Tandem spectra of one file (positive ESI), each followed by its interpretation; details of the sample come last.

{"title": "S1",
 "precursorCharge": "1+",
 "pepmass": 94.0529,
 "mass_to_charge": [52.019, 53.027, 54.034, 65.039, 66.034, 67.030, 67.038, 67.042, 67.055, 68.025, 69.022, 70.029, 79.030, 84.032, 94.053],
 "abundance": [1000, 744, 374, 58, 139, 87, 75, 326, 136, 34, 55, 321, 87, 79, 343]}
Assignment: Precursor loses HCN to 67.042. By mass alone: 79.030 C4H3N2+, 67.030 C3H3N2+, 66.034 C4H4N+, 65.039 C5H5+, 54.034 C3H4N+, 52.019 C3H2N+. No confident formula. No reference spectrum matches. Elutes at 1322 s.

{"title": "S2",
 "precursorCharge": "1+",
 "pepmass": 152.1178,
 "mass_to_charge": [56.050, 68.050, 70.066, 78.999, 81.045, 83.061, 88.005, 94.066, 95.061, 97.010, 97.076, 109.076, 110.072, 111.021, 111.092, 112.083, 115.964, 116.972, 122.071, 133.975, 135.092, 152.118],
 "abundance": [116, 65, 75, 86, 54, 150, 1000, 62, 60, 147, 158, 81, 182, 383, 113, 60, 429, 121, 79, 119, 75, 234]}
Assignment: Best ion formula, uncertain: C8H14N3+. Some main peaks are unassigned, so the spectrum may be mixed. Elutes at 1322 s.

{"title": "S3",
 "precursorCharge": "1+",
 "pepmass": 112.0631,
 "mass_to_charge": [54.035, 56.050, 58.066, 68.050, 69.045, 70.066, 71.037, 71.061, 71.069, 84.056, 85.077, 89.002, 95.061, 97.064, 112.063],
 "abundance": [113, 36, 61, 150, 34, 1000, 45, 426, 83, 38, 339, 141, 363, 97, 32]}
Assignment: By mass alone: 95.061 C5H7N2+, 71.061 C3H7N2+, 70.066 C4H8N+, 68.050 C4H6N+, 58.066 C3H8N+, 54.035 C3H4N+. No confident formula. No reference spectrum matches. Elutes at 1323 s.

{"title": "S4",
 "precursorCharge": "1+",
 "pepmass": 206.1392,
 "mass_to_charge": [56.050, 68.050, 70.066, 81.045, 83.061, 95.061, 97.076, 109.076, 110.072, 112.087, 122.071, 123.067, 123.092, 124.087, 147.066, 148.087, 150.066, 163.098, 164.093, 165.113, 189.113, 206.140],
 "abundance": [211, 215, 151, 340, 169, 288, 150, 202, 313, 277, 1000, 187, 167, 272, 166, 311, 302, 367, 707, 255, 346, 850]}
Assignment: Best ion formula, uncertain: C10H16N5+. Estimated probability 0.81. Elutes at 1323 s.
Peak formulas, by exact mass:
  m/z 206.140 precursor
  m/z 189.113 C10H13N4+ (NH3 lost)
  m/z 165.113 C8H13N4+ (C2H3N lost)
  m/z 164.093 C7H10N5+ (C3H6 lost)
  m/z 163.098 C8H11N4+ (C2H5N lost)
  m/z 148.087 C8H10N3+ (C2H6N2 lost)
  m/z 147.066 C7H7N4+ (C3H9N lost)
  m/z 124.087 C6H10N3+ (C4H6N2 lost)
  m/z 123.092 C7H11N2+ (C3H5N3 lost)
  m/z 123.067 C5H7N4+ (C5H9N lost)
  m/z 122.071 C6H8N3+ (C4H8N2 lost)
  m/z 112.087 C5H10N3+ (C5H6N2 lost)
  m/z 110.072 C5H8N3+ (C5H8N2 lost)
  m/z 109.076 C6H9N2+ (C4H7N3 lost)
  m/z 97.076 C5H9N2+
  m/z 95.061 C5H7N2+
  m/z 83.061 C4H7N2+
  m/z 81.045 C4H5N2+
  m/z 70.066 C4H8N+
  m/z 68.050 C4H6N+
  m/z 56.050 C3H6N+

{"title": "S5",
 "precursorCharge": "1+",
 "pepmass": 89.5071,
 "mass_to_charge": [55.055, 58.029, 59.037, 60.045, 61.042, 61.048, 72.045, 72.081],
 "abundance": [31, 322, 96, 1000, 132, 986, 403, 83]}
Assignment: No confident formula. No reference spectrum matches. Elutes at 1325 s.

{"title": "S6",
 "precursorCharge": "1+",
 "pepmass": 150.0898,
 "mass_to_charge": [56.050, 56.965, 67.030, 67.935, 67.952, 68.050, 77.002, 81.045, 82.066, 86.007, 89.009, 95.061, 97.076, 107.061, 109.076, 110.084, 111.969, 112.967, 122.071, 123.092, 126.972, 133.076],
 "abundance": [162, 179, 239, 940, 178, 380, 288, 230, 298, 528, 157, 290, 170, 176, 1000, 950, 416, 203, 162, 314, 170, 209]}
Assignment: By mass alone: 122.071 C6H8N3+, 109.076 C6H9N2+, 107.061 C6H7N2+, 97.076 C5H9N2+, 95.061 C5H7N2+, 82.066 C5H8N+, 81.045 C4H5N2+, 68.050 C4H6N+, 56.050 C3H6N+. No confident formula. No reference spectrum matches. Elutes at 1326 s.

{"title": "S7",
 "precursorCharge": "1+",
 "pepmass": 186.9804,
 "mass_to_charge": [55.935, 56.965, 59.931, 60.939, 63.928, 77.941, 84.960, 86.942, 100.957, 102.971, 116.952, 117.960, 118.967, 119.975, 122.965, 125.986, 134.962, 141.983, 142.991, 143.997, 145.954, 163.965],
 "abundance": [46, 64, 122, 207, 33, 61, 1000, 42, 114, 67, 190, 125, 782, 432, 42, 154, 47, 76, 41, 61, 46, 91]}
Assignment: Reads as inorganic or metal-containing ion. Estimated probability 0.80. Elutes at 1327 s.

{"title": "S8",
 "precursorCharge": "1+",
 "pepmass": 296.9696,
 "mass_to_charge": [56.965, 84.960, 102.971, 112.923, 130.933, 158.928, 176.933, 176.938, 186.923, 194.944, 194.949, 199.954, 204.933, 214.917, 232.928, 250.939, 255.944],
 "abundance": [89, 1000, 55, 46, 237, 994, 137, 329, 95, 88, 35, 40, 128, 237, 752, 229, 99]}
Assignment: Reads as inorganic or metal-containing ion. Estimated probability 0.80. Elutes at 1328 s.

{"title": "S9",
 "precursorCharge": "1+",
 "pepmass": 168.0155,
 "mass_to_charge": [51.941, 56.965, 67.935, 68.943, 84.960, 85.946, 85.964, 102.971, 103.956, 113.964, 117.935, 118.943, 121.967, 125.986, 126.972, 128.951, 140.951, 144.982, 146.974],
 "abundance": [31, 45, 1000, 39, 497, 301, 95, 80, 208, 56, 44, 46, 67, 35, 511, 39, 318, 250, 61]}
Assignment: Reads as inorganic or metal-containing ion. Estimated probability 0.80. Elutes at 1329 s.

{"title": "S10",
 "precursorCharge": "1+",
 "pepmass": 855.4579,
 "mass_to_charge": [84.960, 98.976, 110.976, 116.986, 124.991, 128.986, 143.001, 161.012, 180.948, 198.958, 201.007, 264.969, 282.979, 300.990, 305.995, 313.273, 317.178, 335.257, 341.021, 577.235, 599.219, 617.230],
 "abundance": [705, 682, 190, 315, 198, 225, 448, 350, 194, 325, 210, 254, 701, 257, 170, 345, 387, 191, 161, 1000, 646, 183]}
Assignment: No confident formula. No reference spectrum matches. Elutes at 1329 s.

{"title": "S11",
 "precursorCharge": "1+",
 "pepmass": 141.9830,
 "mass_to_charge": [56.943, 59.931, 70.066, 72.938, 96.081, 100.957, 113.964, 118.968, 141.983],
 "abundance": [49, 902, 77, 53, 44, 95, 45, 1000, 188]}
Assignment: Reads as inorganic or metal-containing ion. This scan alone may not settle the call. Estimated probability 0.78. Elutes at 1330 s.

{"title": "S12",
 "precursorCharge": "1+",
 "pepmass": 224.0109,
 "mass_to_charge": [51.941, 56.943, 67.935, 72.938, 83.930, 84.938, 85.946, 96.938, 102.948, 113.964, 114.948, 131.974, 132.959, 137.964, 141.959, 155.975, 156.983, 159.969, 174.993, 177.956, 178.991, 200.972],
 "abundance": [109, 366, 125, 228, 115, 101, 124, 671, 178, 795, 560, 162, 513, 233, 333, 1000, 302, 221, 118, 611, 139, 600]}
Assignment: Reads as inorganic or metal-containing ion. Estimated probability 0.80. Elutes at 1330 s.

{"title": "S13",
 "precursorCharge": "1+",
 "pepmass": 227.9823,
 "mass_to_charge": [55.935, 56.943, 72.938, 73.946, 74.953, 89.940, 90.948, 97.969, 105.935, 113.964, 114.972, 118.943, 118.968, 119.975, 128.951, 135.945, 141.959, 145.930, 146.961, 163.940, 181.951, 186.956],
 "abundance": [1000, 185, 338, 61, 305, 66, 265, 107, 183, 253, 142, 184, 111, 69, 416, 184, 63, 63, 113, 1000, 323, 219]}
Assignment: Reads as inorganic or metal-containing ion. Estimated probability 0.80. Elutes at 1330 s.

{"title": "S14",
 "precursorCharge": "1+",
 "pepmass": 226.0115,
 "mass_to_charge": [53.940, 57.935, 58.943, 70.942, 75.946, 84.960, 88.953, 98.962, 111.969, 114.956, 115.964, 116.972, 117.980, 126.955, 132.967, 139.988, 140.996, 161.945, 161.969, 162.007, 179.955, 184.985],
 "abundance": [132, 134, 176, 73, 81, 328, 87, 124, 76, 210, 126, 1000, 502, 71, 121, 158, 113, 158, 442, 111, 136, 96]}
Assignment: Reads as inorganic or metal-containing ion. Estimated probability 0.80. Elutes at 1331 s.

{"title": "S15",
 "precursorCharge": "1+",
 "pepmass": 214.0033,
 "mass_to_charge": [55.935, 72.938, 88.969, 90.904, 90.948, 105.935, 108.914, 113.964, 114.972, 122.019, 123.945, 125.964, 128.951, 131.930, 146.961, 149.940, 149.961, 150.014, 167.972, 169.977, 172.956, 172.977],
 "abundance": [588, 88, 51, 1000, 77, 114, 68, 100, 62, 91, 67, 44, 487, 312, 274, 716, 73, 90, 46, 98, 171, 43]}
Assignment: Reads as inorganic or metal-containing ion. Estimated probability 0.80. Elutes at 1331 s.

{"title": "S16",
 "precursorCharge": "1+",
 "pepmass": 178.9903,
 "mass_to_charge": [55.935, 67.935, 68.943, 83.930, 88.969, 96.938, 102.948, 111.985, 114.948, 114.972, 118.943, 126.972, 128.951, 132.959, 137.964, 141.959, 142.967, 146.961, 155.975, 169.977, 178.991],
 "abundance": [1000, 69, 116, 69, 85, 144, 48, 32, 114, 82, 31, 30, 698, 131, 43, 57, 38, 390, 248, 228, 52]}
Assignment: Reads as inorganic or metal-containing ion. Estimated probability 0.80. Elutes at 1332 s.

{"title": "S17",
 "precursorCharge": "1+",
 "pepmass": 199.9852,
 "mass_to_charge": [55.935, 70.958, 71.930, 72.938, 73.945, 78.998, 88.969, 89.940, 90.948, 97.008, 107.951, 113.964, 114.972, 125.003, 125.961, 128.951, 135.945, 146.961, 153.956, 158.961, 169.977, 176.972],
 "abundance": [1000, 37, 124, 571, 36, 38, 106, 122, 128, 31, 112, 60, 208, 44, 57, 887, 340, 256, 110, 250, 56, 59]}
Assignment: Reads as inorganic or metal-containing ion. Estimated probability 0.80. Elutes at 1332 s.

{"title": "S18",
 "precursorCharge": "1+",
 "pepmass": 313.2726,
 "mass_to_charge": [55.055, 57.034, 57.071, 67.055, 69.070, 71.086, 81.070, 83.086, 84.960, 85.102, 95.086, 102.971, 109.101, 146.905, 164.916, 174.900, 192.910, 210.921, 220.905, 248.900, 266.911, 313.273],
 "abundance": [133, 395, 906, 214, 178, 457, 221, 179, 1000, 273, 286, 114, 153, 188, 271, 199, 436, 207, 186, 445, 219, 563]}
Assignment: Ion formula C19H37O3+; adduct and structure open. Elutes at 1333 s.

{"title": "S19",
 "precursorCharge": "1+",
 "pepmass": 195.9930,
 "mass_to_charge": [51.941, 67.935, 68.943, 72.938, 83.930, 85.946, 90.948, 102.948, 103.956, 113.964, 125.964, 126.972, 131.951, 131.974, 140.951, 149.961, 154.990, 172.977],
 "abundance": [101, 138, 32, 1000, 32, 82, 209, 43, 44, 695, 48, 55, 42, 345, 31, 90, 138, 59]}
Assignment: Reads as inorganic or metal-containing ion. Estimated probability 0.80. Elutes at 1333 s.

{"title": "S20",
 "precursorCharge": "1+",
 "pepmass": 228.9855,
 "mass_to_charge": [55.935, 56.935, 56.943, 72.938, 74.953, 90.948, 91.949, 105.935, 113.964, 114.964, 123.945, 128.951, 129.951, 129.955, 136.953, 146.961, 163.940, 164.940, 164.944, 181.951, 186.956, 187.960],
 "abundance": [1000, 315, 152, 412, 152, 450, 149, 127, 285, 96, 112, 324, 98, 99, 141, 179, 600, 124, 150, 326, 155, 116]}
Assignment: Reads as inorganic or metal-containing ion. Estimated probability 0.80. Elutes at 1333 s.

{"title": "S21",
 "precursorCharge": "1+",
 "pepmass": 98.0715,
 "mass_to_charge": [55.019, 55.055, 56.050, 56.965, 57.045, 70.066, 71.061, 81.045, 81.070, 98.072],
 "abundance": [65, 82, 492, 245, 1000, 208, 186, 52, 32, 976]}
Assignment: Best ion formula, uncertain: C4H8N3+. Estimated probability 0.90. Elutes at 1334 s.
Peak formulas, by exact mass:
  m/z 98.072 precursor
  m/z 81.045 C4H5N2+ (NH3 lost)
  m/z 71.061 C3H7N2+ (HCN lost)
  m/z 57.045 C2H5N2+ (C2H3N lost)
  m/z 56.050 C3H6N+ (CH2N2 lost)

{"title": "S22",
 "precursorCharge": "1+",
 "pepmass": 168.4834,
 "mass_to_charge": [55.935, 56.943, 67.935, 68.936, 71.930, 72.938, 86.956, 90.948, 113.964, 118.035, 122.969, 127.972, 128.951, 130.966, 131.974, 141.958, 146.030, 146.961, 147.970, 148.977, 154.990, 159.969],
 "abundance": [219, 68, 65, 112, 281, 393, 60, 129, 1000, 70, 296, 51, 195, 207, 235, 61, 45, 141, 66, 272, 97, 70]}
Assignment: Reads as inorganic or metal-containing ion. Estimated probability 0.80. Elutes at 1334 s.

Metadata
Species: Arabidopsis thaliana
Acquired on: Q Exactive
Sample metadata: genotype: wild type (Col); method: C18 reverse phase, positive ESI, Q Exactive; material: leaves; time: 6 h after wounding; treatment: wounding; extract: methanol-water (1:1); setting: far-red enriched light
Dataset: Athaliana WT mutant 0-6h positive mode
